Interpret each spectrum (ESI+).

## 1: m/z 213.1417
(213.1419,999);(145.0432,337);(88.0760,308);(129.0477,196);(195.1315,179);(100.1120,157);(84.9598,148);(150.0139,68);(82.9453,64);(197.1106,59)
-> Neutral losses: H2O to 195.1315. RT 8.6 min.

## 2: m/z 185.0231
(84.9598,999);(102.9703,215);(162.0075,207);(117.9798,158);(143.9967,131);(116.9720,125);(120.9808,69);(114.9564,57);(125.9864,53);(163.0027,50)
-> Reads as inorganic or metal-containing ion. Estimated probability 0.80. RT 8.6 min.

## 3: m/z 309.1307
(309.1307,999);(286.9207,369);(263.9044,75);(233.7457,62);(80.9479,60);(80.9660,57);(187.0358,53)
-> Tentative composition C14H22NaO6+. This scan alone may not settle the call. RT 8.6 min.

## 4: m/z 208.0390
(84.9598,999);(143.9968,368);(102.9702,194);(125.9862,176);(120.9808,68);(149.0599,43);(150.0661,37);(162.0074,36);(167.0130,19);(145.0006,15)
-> Probably not a sample metabolite as such: calcium adduct ion, CaC7H10N3O2+. Estimated probability 0.80. RT 8.7 min.

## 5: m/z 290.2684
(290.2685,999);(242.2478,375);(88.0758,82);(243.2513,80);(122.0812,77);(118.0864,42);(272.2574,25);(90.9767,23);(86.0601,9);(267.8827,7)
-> C16H36NO3+; most likely C16H35NO3 as [M+H]+. No structure assigned. Estimated probability 0.81. RT 8.8 min.
Structure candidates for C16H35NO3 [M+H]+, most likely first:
  N,N-bis(2-hydroxyethyl)dodecan-1-amine oxide, CCCCCCCCCCCC[N+]([O-])(CCO)CCO (0.46)
  other (0.54)
Fragment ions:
  m/z 88.0758 C4H10NO+
  m/z 118.0864 C5H12NO2+
  m/z 122.0812 C4H12NO3+
  m/z 242.2478 C15H32NO+ (CH4O2 lost)
  m/z 272.2574 C16H34NO2+ (H2O lost)
  m/z 290.2685 C16H36NO3+ precursor

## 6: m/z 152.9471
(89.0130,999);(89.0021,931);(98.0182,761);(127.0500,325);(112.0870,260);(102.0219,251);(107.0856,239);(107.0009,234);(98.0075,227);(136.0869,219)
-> Unassigned. RT 8.8 min.

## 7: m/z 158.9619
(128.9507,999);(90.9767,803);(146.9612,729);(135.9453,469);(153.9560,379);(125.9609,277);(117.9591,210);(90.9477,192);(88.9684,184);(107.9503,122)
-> Reads as inorganic or metal-containing ion. Estimated probability 0.80. RT 8.9 min.

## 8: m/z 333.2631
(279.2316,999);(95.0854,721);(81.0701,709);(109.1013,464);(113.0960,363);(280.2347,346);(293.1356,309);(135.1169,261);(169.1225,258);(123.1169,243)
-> C18H37O5+; most likely C18H36O5 as [M+H]+. No structure assigned. Class: Fatty Acyls. Estimated probability 0.98. RT 8.9 min.
Structure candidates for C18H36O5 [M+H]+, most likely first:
  9,11,12-trihydroxyoctadecanoic acid, CCCCCCC(O)C(O)CC(O)CCCCCCCC(=O)O (0.09)
  10,11,12-trihydroxyoctadecanoic acid, CCCCCCC(O)C(O)C(O)CCCCCCCCC(=O)O (0.06)
  9,10,12-trihydroxyoctadecanoic acid, CCCCCCC(O)CC(O)C(O)CCCCCCCC(=O)O (0.05)
  other (0.80)
Fragment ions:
  m/z 81.0701 C6H9+
  m/z 95.0854 C7H11+
  m/z 109.1013 C8H13+
  m/z 113.0960 C7H13O+
  m/z 123.1169 C9H15+
  m/z 135.1169 C10H15+
  m/z 169.1225 C10H17O2+
  m/z 279.2316 C18H31O2+ (3 H2O lost)

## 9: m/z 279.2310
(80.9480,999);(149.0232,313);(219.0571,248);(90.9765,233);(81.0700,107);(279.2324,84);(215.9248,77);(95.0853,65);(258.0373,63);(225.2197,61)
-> Composition C18H31O2+; not identified further. This scan alone may not settle the call. Some main peaks are unassigned, so the spectrum may be mixed. RT 9.0 min.

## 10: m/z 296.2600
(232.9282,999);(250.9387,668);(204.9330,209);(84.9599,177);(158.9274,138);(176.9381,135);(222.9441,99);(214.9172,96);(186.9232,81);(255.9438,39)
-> Reads as inorganic or metal-containing ion. Estimated probability 0.80. RT 9.0 min.

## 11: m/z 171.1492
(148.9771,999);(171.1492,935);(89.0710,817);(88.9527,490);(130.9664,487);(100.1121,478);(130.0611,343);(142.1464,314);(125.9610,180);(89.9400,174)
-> C9H19N2O+; most likely C9H18N2O as [M+H]+. No structure assigned. Some main peaks are unassigned, so the spectrum may be mixed. RT 9.0 min.

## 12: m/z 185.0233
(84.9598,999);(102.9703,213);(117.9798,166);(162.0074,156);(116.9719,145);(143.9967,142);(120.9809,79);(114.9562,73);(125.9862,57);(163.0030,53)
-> Reads as inorganic or metal-containing ion. Estimated probability 0.80. RT 9.0 min.

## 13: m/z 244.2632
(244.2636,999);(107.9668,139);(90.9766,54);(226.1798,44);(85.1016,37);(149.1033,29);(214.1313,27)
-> Composition C15H34NO+; not identified further. This scan alone may not settle the call. RT 9.0 min.

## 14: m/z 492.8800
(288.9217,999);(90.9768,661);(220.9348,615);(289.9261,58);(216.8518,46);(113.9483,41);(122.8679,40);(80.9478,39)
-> Reads as inorganic or metal-containing ion. Estimated probability 0.80. RT 9.0 min.

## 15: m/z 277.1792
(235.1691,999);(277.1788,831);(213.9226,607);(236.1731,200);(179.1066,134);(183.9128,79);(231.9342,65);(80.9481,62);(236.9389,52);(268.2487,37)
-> C17H25O3+; most likely C17H24O3 as [M+H]+. No structure assigned. This scan alone may not settle the call. Estimated probability 0.74. RT 9.1 min.
Structure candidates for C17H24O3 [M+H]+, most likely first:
  4-(2,6-dimethoxy-4-pentylphenyl)but-3-en-2-one, CCCCCc1cc(OC)c(C=CC(C)=O)c(OC)c1 (0.12)
  other (0.88)
Fragment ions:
  m/z 179.1066 C11H15O2+ (C6H10O lost)
  m/z 235.1691 C15H23O2+ (C2H2O lost)
  m/z 277.1788 C17H25O3+ precursor

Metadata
Mass spectrometer: Q Exactive
Method: positive mode
Run type: blank
Title: Marine DOM Hawaii K-Bay Survey
